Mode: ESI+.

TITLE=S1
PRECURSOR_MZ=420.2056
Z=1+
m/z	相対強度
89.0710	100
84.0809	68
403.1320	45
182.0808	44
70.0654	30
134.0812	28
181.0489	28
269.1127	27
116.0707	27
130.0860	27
By mass alone: 134.0812 C5H12NO3+, 116.0707 C5H10NO2+, 89.0710 C3H9N2O+, 84.0809 C5H10N+, 70.0654 C4H8N+. Commonly read as 84.0809 (lysine or pipecolate immonium), 70.0654 (proline immonium), though other structures fit. Eluted at 22 s.

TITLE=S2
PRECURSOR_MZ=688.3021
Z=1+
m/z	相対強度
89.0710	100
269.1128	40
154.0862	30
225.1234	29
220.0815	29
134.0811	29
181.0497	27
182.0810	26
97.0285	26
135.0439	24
By mass alone: 134.0811 C5H12NO3+, 97.0285 C5H5O2+, 89.0710 C3H9N2O+. Eluted at 28 s.

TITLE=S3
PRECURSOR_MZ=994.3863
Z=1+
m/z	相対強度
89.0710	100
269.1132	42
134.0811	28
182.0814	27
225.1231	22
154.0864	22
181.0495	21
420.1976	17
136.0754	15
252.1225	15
By mass alone: 154.0864 C8H12NO2+, 134.0811 C5H12NO3+, 89.0710 C3H9N2O+. Eluted at 28 s.

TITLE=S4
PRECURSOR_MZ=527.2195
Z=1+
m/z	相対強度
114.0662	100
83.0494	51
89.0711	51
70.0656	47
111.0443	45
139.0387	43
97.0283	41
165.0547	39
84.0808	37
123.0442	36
By mass alone: 123.0442 C7H7O2+, 111.0443 C6H7O2+, 89.0711 C3H9N2O+, 84.0808 C5H10N+, 83.0494 C5H7O+, 70.0656 C4H8N+. Commonly read as 84.0808 (lysine or pipecolate immonium), 70.0656 (proline immonium), though other structures fit. Candidate ion formulas, none certain: C19H35N4O13+ (100% of fragment height). Eluted at 29 s.

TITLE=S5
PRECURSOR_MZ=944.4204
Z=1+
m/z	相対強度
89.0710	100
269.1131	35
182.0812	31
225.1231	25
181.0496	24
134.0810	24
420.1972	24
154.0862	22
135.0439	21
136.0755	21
By mass alone: 134.0810 C5H12NO3+, 89.0710 C3H9N2O+. Eluted at 29 s.

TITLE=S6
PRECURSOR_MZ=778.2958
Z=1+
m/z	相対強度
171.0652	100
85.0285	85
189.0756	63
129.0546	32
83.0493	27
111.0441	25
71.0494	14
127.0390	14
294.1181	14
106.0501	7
By mass alone: 106.0501 C3H8NO3+, 85.0285 C4H5O2+, 83.0493 C5H7O+, 71.0494 C4H7O+. Eluted at 32 s.

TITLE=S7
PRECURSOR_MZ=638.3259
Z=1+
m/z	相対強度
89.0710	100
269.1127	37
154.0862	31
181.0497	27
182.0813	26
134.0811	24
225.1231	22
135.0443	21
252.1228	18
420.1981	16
By mass alone: 134.0811 C5H12NO3+, 89.0710 C3H9N2O+. Eluted at 32 s.

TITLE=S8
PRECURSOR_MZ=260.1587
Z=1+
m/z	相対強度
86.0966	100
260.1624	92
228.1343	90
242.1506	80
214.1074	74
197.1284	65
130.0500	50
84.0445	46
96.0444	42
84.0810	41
By mass alone: 130.0500 C5H8NO3+, 86.0966 C5H12N+, 84.0445 C4H6NO+. Commonly read as 86.0966 (leucine or isoleucine immonium), 84.0445 (glutamate or glutamine fragment), though other structures fit. Eluted at 34 s.

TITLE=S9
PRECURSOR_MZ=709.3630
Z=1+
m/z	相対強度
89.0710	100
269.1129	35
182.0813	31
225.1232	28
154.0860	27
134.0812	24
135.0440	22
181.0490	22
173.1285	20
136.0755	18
By mass alone: 134.0812 C5H12NO3+, 89.0710 C3H9N2O+. Eluted at 35 s.

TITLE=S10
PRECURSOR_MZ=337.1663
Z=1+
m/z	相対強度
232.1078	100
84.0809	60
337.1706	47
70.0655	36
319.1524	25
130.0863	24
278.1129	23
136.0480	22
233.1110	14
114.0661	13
Candidate ion formulas, none certain: C19H21N4O2+ (75% of fragment height). Top candidate: [M+H]+ of C19H20N4O2. If C19H21N4O2+: fragments: 232.1078 C12H14N3O2+, 130.0863 C6H12NO2+, 114.0661 C4H8N3O+, 84.0809 C5H10N+, 70.0655 C4H8N+. Eluted at 40 s.

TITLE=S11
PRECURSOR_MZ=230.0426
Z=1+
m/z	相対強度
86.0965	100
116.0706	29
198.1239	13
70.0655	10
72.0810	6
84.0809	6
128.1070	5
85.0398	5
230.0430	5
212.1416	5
Ion formula probably C10H9NNaO4+. Another ion of the same compound would help confirm this. Some main peaks are unassigned, so the spectrum may be mixed. Eluted at 43 s.

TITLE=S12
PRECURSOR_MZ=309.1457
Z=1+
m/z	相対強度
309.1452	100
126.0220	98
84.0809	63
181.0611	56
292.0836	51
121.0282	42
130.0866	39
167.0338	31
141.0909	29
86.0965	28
Tentatively O=C(O)C(Cc1c[nH]c2ccccc12)NCC(O)C(O)CO (C15H20N2O5, [M+H]+). This scan alone may not settle the call. (p = 0.57). Eluted at 44 s.
Peak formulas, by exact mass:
  84.0809 C5H10N+
  86.0965 C5H12N+
  121.0282 C7H5O2+
  130.0866 C6H12NO2+
  141.0909 C8H13O2+
  167.0338 C8H7O4+
  181.0611 C8H9N2O3+
  309.1452 C15H21N2O5+ (precursor)
Structure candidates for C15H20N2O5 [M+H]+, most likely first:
  57% O=C(O)C(Cc1c[nH]c2ccccc12)NCC(O)C(O)CO
  43% none of these

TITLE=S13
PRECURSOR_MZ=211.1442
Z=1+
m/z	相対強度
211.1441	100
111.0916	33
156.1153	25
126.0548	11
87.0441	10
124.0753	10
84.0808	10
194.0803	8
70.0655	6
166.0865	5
Ion formula probably C11H19N2O2+. (p = 0.70). Eluted at 44 s.
Peak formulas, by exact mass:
  70.0655 C4H8N+
  84.0808 C5H10N+
  87.0441 C4H7O2+
  111.0916 C6H11N2+
  124.0753 C7H10NO+ loss of C4H9NO
  126.0548 C6H8NO2+ loss of C5H11N
  166.0865 C9H12NO2+ loss of C2H7N
  211.1441 C11H19N2O2+ (precursor)

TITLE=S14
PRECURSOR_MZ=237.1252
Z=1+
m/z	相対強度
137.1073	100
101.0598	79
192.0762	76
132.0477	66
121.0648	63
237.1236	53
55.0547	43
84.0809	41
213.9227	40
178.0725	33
Ion C12H17N2O3+, likely [M+H]+ of C12H16N2O3; structure open. (p = 0.70). Eluted at 44 s.
Peak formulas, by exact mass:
  55.0547 C4H7+
  84.0809 C5H10N+
  101.0598 C5H9O2+
  121.0648 C8H9O+
  137.1073 C8H13N2+
  237.1236 C12H17N2O3+ (precursor)

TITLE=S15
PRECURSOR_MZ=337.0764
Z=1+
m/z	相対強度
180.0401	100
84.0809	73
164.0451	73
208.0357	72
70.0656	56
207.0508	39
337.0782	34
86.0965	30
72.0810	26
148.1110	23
By mass alone: 86.0965 C5H12N+, 84.0809 C5H10N+, 72.0810 C4H10N+, 70.0656 C4H8N+. Commonly read as 86.0965 (leucine or isoleucine immonium), 84.0809 (lysine or pipecolate immonium), 70.0656 (proline immonium), though other structures fit. Candidate ion formulas, none certain: C13H13N4O7+ (92% of fragment height). Eluted at 86 s.

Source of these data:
Source: Mus musculus
Instrument: Q Exactive
Study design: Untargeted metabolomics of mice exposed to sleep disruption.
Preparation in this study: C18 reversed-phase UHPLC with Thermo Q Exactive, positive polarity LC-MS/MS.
Treatment: sleep disruption (group not specified)
Strain: C57BL/6N
Method: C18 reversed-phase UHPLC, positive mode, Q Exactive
Dataset: ONR MouseStudy
Keywords: Sleep disruption
